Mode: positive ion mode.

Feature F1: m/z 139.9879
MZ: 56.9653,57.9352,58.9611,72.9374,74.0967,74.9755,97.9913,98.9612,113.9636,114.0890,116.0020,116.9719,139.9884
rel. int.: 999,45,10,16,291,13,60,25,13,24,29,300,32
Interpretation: Reads as inorganic or metal-containing ion. (p = 0.80). Retention time: 6.4 min.

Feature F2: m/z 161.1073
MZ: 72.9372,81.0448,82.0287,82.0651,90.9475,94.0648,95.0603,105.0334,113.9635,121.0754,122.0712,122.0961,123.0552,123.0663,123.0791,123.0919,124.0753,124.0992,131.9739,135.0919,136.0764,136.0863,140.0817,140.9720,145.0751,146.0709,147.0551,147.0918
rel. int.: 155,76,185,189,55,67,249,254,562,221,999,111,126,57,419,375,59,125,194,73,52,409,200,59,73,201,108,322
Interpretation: Tentative composition C10H13N2+. The call may need more than this one scan. Some main peaks are unassigned, so the spectrum may be mixed. Retention time: 9.4 min.

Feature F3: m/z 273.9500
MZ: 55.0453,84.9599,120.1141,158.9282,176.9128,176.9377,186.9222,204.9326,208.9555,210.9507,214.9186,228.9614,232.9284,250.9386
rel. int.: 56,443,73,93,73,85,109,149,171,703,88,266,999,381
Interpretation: Reads as inorganic or metal-containing ion. (p = 0.80). Retention time: 5.3 min.

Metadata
Source given for the study: food fermentation metagenome
Instrument: Q Exactive
Preparation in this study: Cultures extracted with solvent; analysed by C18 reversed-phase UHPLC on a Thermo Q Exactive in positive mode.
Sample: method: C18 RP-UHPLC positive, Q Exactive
Title: cheese cultures - Jan 2018
